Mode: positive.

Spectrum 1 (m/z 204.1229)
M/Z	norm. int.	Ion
84.0808	1.00	C5H10N+
112.1139	0.45
85.0287	0.41	C4H5O2+
129.1396	0.30
174.9856	0.22
175.9922	0.21
121.9558	0.10
169.9775	0.10
115.9899	0.09
85.0838	0.09
146.9648	0.09
121.0348	0.08
197.9541	0.08
98.0965	0.08	C6H12N+
Call: The ion is C9H18NO4+. A better scan would help confirm this. (p = 0.94). Eluted at 0.2 min.

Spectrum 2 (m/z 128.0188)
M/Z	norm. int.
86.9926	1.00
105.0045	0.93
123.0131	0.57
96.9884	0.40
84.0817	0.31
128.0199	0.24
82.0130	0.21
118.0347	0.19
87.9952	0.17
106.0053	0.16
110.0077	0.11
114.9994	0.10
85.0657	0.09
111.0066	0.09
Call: Probably not a sample metabolite as such: magnesium adduct ion, MgC3H6NO3+. (p = 0.66). Eluted at 0.2 min.

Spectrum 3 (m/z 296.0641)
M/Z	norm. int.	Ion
104.1055	1.00	C5H14NO+ choline
296.0642	0.75	C8H20KNO6P+ precursor
86.0956	0.64	C5H12N+
169.9836	0.24
236.9889	0.20
231.0407	0.09
148.0045	0.08
180.9041	0.08
255.2474	0.07
167.0057	0.07
121.0781	0.06
125.0188	0.06
237.9866	0.06	C4H10KNO6P+
87.1003	0.06
Call: [M+K]+ of C8H20NO6P, probably Glycero-3-phosphocholine, C[N+](C)(C)CCOP(=O)([O-])OCC(O)CO. (p = 0.73). Eluted at 0.3 min.
Chance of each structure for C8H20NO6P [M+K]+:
  Glycero-3-phosphocholine, C[N+](C)(C)CCOP(=O)([O-])OCC(O)CO (0.73)
  other (0.27)

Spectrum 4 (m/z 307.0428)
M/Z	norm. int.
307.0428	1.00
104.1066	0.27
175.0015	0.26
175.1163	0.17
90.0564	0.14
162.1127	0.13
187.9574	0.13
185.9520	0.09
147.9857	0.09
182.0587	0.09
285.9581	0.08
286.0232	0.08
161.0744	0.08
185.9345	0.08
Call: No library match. No formula scored well. Mass differences fit C5H8O4 to 175.0015. By mass alone: 104.1066 C5H14NO+, 90.0564 C3H8NO2+. Eluted at 0.3 min.

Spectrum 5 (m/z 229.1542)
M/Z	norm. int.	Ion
229.1546	1.00	C11H21N2O3+ precursor
142.0855	0.89	C7H12NO2+
96.0803	0.17	C6H10N+
114.0544	0.12	C5H8NO2+
114.0916	0.08	C6H12NO+
143.0891	0.07
124.0732	0.07
116.0699	0.05	C5H10NO2+
97.0869	0.04
98.0613	0.04	C5H8NO+
170.0816	0.02
115.0575	0.02
126.0907	0.02
Call: Tentatively Tmap, CC(C(=O)N1CCCC1C(=O)[O-])[N+](C)(C)C (C11H21N2O3, [M]+). (p = 0.69). Eluted at 0.3 min.
Chance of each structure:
  Tmap, CC(C(=O)N1CCCC1C(=O)[O-])[N+](C)(C)C as [M]+ (0.69)
  C[N+](C)(C)CCC(=O)N1CCCC1C(=O)O as [M]+ (in silico) (0.03)
  other (0.28)

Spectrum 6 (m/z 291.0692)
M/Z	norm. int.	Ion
159.0282	1.00
162.1140	0.38
291.0700	0.29	C10H12N4NaO5+ precursor
103.0382	0.20	C4H7O3+
85.0284	0.15	C4H5O2+
184.0144	0.14
169.0576	0.10
166.0023	0.09
169.9871	0.09
84.0806	0.08	C5H10N+
130.0466	0.08
102.0906	0.07
249.0372	0.07
265.9815	0.07
Call: Tentatively Inosine, O=c1nc[nH]c2c1ncn2C1OC(CO)C(O)C1O (C10H12N4O5, [M+Na]+). Class: Purine nucleosides. A better scan would help confirm this. (p = 0.69). Eluted at 0.4 min.
Chance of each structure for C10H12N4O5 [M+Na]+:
  Inosine, O=c1nc[nH]c2c1ncn2C1OC(CO)C(O)C1O (0.69)
  Allopurinol riboside, OCC1OC(n2ncc3c(O)ncnc32)C(O)C1O (0.04)
  other (0.27)

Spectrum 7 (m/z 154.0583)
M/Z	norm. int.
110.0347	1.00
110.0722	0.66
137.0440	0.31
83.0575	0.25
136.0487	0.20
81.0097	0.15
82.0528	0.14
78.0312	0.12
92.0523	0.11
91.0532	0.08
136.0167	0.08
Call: Tentative composition C4H9N3NaO2+. A better scan would help confirm this. Eluted at 0.5 min.

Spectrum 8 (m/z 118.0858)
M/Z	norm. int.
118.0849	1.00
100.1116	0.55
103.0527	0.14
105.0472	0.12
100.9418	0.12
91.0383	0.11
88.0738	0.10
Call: Tentative composition C5H12NO2+. A better scan would help confirm this. Eluted at 0.5 min.

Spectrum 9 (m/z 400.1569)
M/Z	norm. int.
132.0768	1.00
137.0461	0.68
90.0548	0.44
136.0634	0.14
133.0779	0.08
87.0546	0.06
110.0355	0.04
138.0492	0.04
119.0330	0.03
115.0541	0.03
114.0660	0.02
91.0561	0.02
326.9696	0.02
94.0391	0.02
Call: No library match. No formula scored well. By mass alone: 90.0548 C3H8NO2+, 87.0546 C3H7N2O+. Eluted at 0.6 min.

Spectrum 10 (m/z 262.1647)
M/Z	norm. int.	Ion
85.0278	1.00	C4H5O2+
137.0467	0.24
262.1638	0.11	C12H24NO5+ precursor
84.0805	0.09	C5H10N+
172.9486	0.07
90.0536	0.06	C3H8NO2+
102.0942	0.06
188.9234	0.06
129.0768	0.05
114.9777	0.05
112.9986	0.05
154.0845	0.05
98.9851	0.05
119.0170	0.04
Call: Likely formula C12H23NO5 ([M+H]+, ion C12H24NO5+). A better scan would help confirm this. (p = 0.88). Eluted at 0.6 min.

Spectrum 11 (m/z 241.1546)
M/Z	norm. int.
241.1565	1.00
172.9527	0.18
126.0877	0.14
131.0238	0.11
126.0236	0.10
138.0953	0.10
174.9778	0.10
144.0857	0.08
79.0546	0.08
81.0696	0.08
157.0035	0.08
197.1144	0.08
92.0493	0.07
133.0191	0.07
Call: Tentative composition C12H21N2O3+. A better scan would help confirm this. Eluted at 0.7 min.

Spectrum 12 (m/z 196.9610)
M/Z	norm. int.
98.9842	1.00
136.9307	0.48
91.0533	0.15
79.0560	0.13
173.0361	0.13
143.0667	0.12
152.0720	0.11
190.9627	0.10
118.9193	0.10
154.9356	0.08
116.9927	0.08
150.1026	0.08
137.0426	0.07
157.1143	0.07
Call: Likely inorganic or metal-containing ion. A better scan would help confirm this. (p = 0.75). Eluted at 0.7 min.

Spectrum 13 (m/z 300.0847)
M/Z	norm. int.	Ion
202.1077	1.00	C9H16NO4+
142.0823	0.41
124.0767	0.38	C7H10NO+
95.0502	0.30	C6H7O+
98.0223	0.29	C4H4NO2+
123.0551	0.28
184.0913	0.27
98.9839	0.24	H4O4P+
255.9473	0.21
197.1320	0.20
82.0633	0.19	C5H8N+
276.0477	0.19
137.0458	0.18	C4H9O5+
81.0701	0.18	C6H9+
Call: Likely formula C9H18NO8P ([M+H]+, ion C9H19NO8P+). (p = 0.89). Eluted at 0.8 min.
Chance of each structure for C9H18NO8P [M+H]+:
  Phosphopantothenic acid, CC(C)(COP(=O)(O)O)C(O)C(=O)NCCC(=O)O (0.47)
  CC(C)(CO)C(O)C(=O)NCCC(=O)OP(=O)(O)O (0.07)
  other (0.46)

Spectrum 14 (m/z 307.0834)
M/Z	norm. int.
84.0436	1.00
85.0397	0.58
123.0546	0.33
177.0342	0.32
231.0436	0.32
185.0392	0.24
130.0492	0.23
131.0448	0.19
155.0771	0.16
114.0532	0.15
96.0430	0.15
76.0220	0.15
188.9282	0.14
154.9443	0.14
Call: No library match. No formula scored well. By mass alone: 85.0397 C3H5N2O+. Eluted at 0.8 min.

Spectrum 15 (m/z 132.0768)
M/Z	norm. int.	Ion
90.0561	1.00	C3H8NO2+
132.0773	0.53	C4H10N3O2+ precursor
86.0970	0.14
116.0630	0.10
86.0671	0.09
87.0550	0.09	C3H7N2O+
88.0510	0.09
114.0660	0.09	C4H8N3O+
127.0010	0.08
91.0637	0.08
84.9539	0.07
85.0484	0.07
85.0277	0.06
84.0832	0.06
Call: Tentatively Creatine, CN(CC(=O)O)C(=N)N or a related isomer (C4H9N3O2, [M+H]+). Class: Carboxylic acids and derivatives. (p = 0.61). Eluted at 0.8 min.
Chance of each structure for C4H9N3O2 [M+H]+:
  Creatine, CN(CC(=O)O)C(=N)N (0.39)
  other (0.61)

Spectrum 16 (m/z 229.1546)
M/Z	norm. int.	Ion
229.1541	1.00	C11H21N2O3+ precursor
142.0852	0.65	C7H12NO2+
96.0802	0.14	C6H10N+
114.0949	0.06
114.0533	0.06	C5H8NO2+
143.0901	0.05
154.9421	0.04
85.0269	0.03	C4H5O2+
188.8799	0.03
171.0258	0.03
170.0725	0.03
144.9616	0.03
84.0473	0.03
188.9632	0.03
Call: Likely formula C11H20N2O3 ([M+H]+, ion C11H21N2O3+). A better scan would help confirm this. (p = 0.75). Eluted at 0.8 min.

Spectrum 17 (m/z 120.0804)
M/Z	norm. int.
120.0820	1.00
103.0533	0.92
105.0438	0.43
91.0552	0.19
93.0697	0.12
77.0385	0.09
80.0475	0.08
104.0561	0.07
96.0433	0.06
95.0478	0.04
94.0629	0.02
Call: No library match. No formula scored well. Mass differences fit NH3 to 103.0533, HCN to 93.0697. Eluted at 0.9 min.

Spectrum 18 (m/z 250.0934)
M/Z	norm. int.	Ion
136.0611	1.00	C5H6N5+
105.0684	0.21
119.0358	0.20	C5H3N4+
172.9532	0.19
168.0385	0.18	C6H6N3O3+
121.0738	0.15
206.9387	0.14
119.0877	0.13
187.0942	0.13
138.0474	0.12
145.1001	0.12
153.0504	0.11
85.0291	0.11	C4H5O2+
95.0460	0.11
Call: Tentative composition C10H12N5O3+. (p = 0.68). Eluted at 1.0 min.

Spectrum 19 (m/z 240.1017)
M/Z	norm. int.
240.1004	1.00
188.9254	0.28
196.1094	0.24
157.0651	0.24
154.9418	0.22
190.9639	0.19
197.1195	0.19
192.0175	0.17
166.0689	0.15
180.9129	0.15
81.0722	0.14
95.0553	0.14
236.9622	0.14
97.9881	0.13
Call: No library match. No formula scored well. Eluted at 1.1 min.

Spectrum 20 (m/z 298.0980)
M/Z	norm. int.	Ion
136.0614	1.00	C5H6N5+
136.9317	0.14
201.0092	0.11
205.9688	0.11
192.8922	0.11
98.0241	0.10	C4H4NO2+
153.0529	0.10
187.9159	0.10
115.0509	0.10	C4H7N2O2+
280.1300	0.09
268.9010	0.09
262.1146	0.09
147.1642	0.08
137.0523	0.08
Call: Tentatively 5'-methylthioadenosine, CSCC1OC(n2cnc3c(N)ncnc32)C(O)C1O or a related isomer (C11H15N5O3S, [M+H]+). A better scan would help confirm this. (p = 0.70). Eluted at 1.2 min.
Chance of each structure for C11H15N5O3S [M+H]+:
  5'-methylthioadenosine, CSCC1OC(n2cnc3c(N)ncnc32)C(O)C1O (0.32)
  CSC1C(O)C(CO)OC1n1cnc2c(N)ncnc21 (0.09)
  other (0.59)

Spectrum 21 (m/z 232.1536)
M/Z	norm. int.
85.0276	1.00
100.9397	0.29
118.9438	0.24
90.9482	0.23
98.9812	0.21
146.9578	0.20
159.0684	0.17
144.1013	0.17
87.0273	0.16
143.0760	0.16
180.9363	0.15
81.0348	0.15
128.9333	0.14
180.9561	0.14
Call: Tentative composition C11H22NO4+. Much of the strong signal is not assigned to this ion. Eluted at 1.4 min.

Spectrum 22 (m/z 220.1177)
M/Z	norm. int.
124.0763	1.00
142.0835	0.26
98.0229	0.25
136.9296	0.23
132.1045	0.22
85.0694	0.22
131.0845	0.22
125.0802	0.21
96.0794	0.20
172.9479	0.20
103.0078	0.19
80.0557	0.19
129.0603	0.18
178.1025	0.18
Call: Tentatively pantothenic acid, CC(C)(CO)C(O)C(=O)NCCC(=O)O (C9H17NO5, [M+H]+). Eluted at 1.4 min.

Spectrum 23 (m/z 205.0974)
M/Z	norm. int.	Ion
118.0658	1.00	C8H8N+
146.0626	0.73
143.0711	0.66
159.0919	0.35	C10H11N2+
142.0637	0.28	C10H8N+
84.9590	0.27
144.0794	0.22	C10H10N+
160.0851	0.20
105.0709	0.20	C8H9+
188.0715	0.19	C11H10NO2+
115.0535	0.19	C9H7+
128.0630	0.19
92.0560	0.18
132.0818	0.16	C9H10N+
Call: Tentatively Tryptophan, NC(Cc1c[nH]c2ccccc12)C(=O)O (C11H12N2O2, [M+H]+). (p = 0.58). Eluted at 1.5 min.
Chance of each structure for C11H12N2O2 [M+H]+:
  Tryptophan, NC(Cc1c[nH]c2ccccc12)C(=O)O (0.58)
  2-amino-3-(3H-indol-3-yl)propanoic acid, NC(CC1C=Nc2ccccc21)C(=O)O (0.04)
  other (0.38)

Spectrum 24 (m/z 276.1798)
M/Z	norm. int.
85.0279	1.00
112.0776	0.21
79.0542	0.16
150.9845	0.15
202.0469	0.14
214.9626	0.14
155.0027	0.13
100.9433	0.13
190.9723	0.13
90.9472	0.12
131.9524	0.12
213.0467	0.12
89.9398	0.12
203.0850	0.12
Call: Tentative composition C13H26NO5+. A better scan would help confirm this. Much of the strong signal is not assigned to this ion. Eluted at 1.7 min.

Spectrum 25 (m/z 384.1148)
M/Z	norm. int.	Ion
252.0715	1.00
162.0771	0.63
148.0652	0.36
192.0520	0.22	C7H6N5O2+
188.0549	0.22
384.1135	0.19	C14H18N5O8+ precursor
206.0697	0.18	C13H8N3+
234.0620	0.17
136.0606	0.15
121.0562	0.09
119.0344	0.09
189.0611	0.09
165.9666	0.08
201.1073	0.08
Call: [M+H]+ of C14H17N5O8, probably S-N6-succinyladenosine, O=C(O)CC(Nc1ncnc2c1ncn2C1OC(CO)C(O)C1O)C(=O)O. Class: Purine nucleosides. (p = 0.89). Eluted at 2.0 min.
Chance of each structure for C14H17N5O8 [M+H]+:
  S-N6-succinyladenosine, O=C(O)CC(Nc1ncnc2c1ncn2C1OC(CO)C(O)C1O)C(=O)O (0.89)
  other (0.11)

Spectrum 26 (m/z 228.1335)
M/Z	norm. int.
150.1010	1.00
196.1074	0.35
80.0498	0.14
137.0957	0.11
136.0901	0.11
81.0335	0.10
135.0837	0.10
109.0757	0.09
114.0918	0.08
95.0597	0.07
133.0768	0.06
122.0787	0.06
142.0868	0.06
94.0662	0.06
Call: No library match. Candidate ion formulas, none certain: C10H18N3O3+ (73% of fragment height). Mass differences fit CH4O to 196.1074. By mass alone: 94.0662 C6H8N+, 80.0498 C5H6N+. Eluted at 2.1 min.

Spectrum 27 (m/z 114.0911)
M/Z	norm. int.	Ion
114.0906	1.00	C6H12NO+ precursor
96.0809	0.29	C6H10N+
79.0544	0.19	C6H7+
90.9451	0.12
97.0649	0.12	C6H9O+
86.0694	0.09
89.9643	0.06
83.0652	0.05
81.9428	0.04
Call: Likely formula C6H11NO ([M+H]+, ion C6H12NO+). A better scan would help confirm this. (p = 0.91). Eluted at 2.2 min.
Chance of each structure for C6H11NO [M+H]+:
  Caprolactam, OC1=NCCCCC1 (0.29)
  5-aminobicyclo[2.1.1]hexan-2-ol, NC1C2CC(O)C1C2 (0.05)
  Cyclohexanone oxime, ON=C1CCCCC1 (0.05)
  other (0.61)

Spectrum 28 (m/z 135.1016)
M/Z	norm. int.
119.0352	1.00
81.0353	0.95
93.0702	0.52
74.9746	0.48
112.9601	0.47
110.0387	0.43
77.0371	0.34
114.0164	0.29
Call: Tentative composition C6H15O3+. Much of the strong signal is not assigned to this ion. Eluted at 2.2 min.

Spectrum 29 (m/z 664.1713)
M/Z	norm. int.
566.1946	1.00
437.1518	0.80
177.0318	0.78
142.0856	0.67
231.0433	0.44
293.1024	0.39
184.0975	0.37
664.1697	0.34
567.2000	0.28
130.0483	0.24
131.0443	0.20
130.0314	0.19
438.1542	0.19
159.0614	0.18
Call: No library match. No formula scored well. Mass differences fit H3PO4 to 566.1946. Eluted at 2.2 min.

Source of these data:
Sample origin: Mus musculus
Mass spectrometer: maXis
Health: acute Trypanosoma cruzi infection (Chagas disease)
Material: heart tissue
Data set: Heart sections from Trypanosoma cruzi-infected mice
